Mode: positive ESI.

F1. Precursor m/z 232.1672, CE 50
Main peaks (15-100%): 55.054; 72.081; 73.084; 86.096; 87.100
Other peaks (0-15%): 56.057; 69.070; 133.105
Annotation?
By mass alone: 86.096 C5H12N+, 72.081 C4H10N+, 55.054 C4H7+. Commonly read as 86.096 (leucine or isoleucine immonium), though other structures fit. No confident formula. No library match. The spectrum may be mixed. Retention 215 s.

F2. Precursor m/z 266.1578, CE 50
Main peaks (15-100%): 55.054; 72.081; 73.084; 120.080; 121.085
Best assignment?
Likely Valylphenylalanine, CC(C)C(N)C(=O)NC(Cc1ccccc1)C(=O)O or a close isomer (C14H20N2O3, [M+H]+). What was isolated is the M+1 isotope of that ion. Confidence 0.72. Retention 214 s.

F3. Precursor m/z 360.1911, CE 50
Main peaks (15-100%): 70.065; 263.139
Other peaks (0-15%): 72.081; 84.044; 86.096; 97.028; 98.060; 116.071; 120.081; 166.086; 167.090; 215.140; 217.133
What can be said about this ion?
Likely Pro-Pro-Phe, O=C(O)C(Cc1ccccc1)NC(=O)C1CCCN1C(=O)C1CCCN1 or a close isomer (C19H25N3O4, [M+H]+). Confidence 0.73. Retention 214 s.
Annotated peaks: 70.065 = C4H8N+ | 72.081 = C4H10N+ | 84.044 = C4H6NO+ | 86.096 = C5H12N+ | 263.139 = C14H19N2O3+ loss of C5H7NO
Candidates for C19H25N3O4 [M+H]+, with the chance of each: Pro-Pro-Phe, O=C(O)C(Cc1ccccc1)NC(=O)C1CCCN1C(=O)C1CCCN1: 73% | something else: 27%

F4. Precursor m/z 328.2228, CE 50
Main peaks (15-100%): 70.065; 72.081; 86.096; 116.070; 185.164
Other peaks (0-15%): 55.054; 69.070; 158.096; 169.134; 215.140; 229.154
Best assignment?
[M+H]+ of C16H29N3O4; a weak lead is Leu-Val-Pro, CC(C)CC(N)C(=O)NC(C(=O)N1CCCC1C(=O)O)C(C)C or something close to it. Confidence 0.52. Retention 214 s.
Annotated peaks: 55.054 = C4H7+ | 69.070 = C5H9+ | 70.065 = C4H8N+ | 72.081 = C4H10N+ | 86.096 = C5H12N+ | 116.070 = C5H10NO2+ | 185.164 = C10H21N2O+ | 229.154 = C11H21N2O3+ loss of C5H9NO
Candidates for C16H29N3O4 [M+H]+, with the chance of each: Ile-Val-Pro, CCC(C)C(N)C(=O)NC(C(=O)N1CCCC1C(=O)O)C(C)C: 14% | Leu-Val-Pro, CC(C)CC(N)C(=O)NC(C(=O)N1CCCC1C(=O)O)C(C)C: 6% | Val-Ile-Pro, CCC(C)C(NC(=O)C(N)C(C)C)C(=O)N1CCCC1C(=O)O: 6% | something else: 74%

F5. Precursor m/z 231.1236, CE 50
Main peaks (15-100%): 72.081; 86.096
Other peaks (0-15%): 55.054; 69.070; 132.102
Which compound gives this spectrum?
Ion formula probably C12H15N4O+. May be an in-source fragment. Confidence 0.85. The spectrum may be mixed. Retention 215 s.
Annotated peaks: 55.054 = C4H7+ | 72.081 = C4H10N+

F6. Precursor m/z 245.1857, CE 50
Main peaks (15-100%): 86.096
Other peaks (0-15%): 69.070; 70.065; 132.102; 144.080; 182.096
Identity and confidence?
[M+H]+ of C12H24N2O3; a weak lead is H-Leu-Ile-OH, CCC(C)C(NC(=O)C(N)CC(C)C)C(=O)O or something close to it. Confidence 0.57. Retention 214 s.
Annotated peaks: 69.070 = C5H9+ | 86.096 = C5H12N+

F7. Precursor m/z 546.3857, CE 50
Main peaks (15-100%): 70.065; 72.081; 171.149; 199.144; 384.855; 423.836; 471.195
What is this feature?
By mass alone: 171.149 C9H19N2O+, 72.081 C4H10N+, 70.065 C4H8N+. Commonly read as 70.065 (proline immonium), though other structures fit. No confident formula. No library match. Retention 214 s.

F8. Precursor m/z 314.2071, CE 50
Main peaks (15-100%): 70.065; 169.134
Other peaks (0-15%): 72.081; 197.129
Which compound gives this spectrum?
[M+H]+ of C15H27N3O4; a weak lead is Pro-Val-Val, CC(C)C(NC(=O)C(NC(=O)C1CCCN1)C(C)C)C(=O)O or something close to it. Confidence 0.67. Retention 214 s.
Annotated peaks: 70.065 = C4H8N+ | 72.081 = C4H10N+ | 169.134 = C9H17N2O+
Candidates for C15H27N3O4 [M+H]+, with the chance of each: Pro-Val-Val, CC(C)C(NC(=O)C(NC(=O)C1CCCN1)C(C)C)C(=O)O: 67% | something else: 33%

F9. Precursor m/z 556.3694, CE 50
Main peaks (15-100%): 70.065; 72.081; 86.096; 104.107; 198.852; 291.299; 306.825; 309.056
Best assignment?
Ion formula probably C27H50N5O7+. A better scan would help confirm this. Confidence 0.70. Retention 214 s.
Annotated peaks: 70.065 = C4H8N+ | 72.081 = C4H10N+ | 86.096 = C5H12N+ | 104.107 = C5H14NO+

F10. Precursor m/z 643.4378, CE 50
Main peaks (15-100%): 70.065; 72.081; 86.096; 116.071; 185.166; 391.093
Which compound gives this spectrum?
By mass alone: 116.071 C5H10NO2+, 86.096 C5H12N+, 72.081 C4H10N+, 70.065 C4H8N+. Commonly read as 86.096 (leucine or isoleucine immonium), 70.065 (proline immonium), though other structures fit. No confident formula. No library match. Retention 214 s.

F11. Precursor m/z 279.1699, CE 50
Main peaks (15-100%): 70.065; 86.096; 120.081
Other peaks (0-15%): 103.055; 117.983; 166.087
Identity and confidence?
[M+H]+ of C15H22N2O3; a weak lead is H-Leu-Phe-OH, CC(C)CC(N)C(=O)NC(Cc1ccccc1)C(=O)O or something close to it. Likely class: Carboxylic acids and derivatives. Confidence 0.50. Retention 215 s.
Annotated peaks: 70.065 = C4H8N+ | 86.096 = C5H12N+ | 120.081 = C8H10N+ | 166.087 = C9H12NO2+
Candidates for C15H22N2O3 [M+H]+, with the chance of each: H-Leu-Phe-OH, CC(C)CC(N)C(=O)NC(Cc1ccccc1)C(=O)O: 50% | H-Ile-Phe, CCC(C)C(N)C(=O)NC(Cc1ccccc1)C(=O)O: 6% | something else: 44%

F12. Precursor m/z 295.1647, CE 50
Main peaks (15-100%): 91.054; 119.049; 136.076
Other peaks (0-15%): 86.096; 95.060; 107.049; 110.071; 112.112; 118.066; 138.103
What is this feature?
[M+H]+ of C15H22N2O4; a weak lead is H-Tyr-Ile-OH, CCC(C)C(NC(=O)C(N)Cc1ccc(O)cc1)C(=O)O or something close to it. Confidence 0.63. Retention 214 s.
Annotated peaks: 86.096 = C5H12N+ | 91.054 = C7H7+ | 95.060 = C5H7N2+ | 119.049 = C8H7O+ | 136.076 = C8H10NO+
Candidates for C15H22N2O4 [M+H]+, with the chance of each: H-Tyr-Ile-OH, CCC(C)C(NC(=O)C(N)Cc1ccc(O)cc1)C(=O)O: 26% | H-Tyr-Leu-OH, CC(C)CC(NC(=O)C(N)Cc1ccc(O)cc1)C(=O)O: 7% | something else: 67%

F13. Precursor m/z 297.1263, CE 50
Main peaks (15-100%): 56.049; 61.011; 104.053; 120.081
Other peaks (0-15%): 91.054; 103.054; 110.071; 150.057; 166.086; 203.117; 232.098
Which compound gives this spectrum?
Likely H-Phe-Met-OH, CSCCC(NC(=O)C(N)Cc1ccccc1)C(=O)O or a close isomer (C14H20N2O3S, [M+H]+). Confidence 0.81. Retention 215 s.
Annotated peaks: 56.049 = C3H6N+ | 61.011 = C2H5S+ | 103.054 = C8H7+ | 104.053 = C4H10NS+ | 120.081 = C8H10N+ | 166.086 = C9H12NO2+
Candidates for C14H20N2O3S [M+H]+, with the chance of each: H-Phe-Met-OH, CSCCC(NC(=O)C(N)Cc1ccccc1)C(=O)O: 81% | something else: 19%

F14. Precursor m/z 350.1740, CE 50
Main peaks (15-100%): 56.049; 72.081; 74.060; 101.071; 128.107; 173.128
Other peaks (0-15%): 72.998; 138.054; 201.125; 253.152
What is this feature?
[M+H]+ of C14H27N3O5S; a weak lead is Thr-Val-Met, CSCCC(NC(=O)C(NC(=O)C(N)C(C)O)C(C)C)C(=O)O or something close to it. Confidence 0.66. Retention 216 s.
Annotated peaks: 56.049 = C3H6N+ | 72.081 = C4H10N+ | 74.060 = C3H8NO+ | 101.071 = C4H9N2O+ | 128.107 = C7H14NO+ | 173.128 = C8H17N2O2+
Candidates for C14H27N3O5S [M+H]+, with the chance of each: Thr-Val-Met, CSCCC(NC(=O)C(NC(=O)C(N)C(C)O)C(C)C)C(=O)O: 66% | Val-Thr-Met, CSCCC(NC(=O)C(NC(=O)C(N)C(C)C)C(C)O)C(=O)O: 5% | something else: 29%

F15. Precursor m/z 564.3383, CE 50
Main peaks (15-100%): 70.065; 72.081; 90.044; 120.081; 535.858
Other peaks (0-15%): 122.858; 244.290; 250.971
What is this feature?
By mass alone: 120.081 C8H10N+, 72.081 C4H10N+, 70.065 C4H8N+. Commonly read as 120.081 (phenylalanine immonium), 70.065 (proline immonium), though other structures fit. No confident formula. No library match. Retention 214 s.

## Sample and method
Mass spectrometer: Thermo Orbitrap Exploris 240
Sample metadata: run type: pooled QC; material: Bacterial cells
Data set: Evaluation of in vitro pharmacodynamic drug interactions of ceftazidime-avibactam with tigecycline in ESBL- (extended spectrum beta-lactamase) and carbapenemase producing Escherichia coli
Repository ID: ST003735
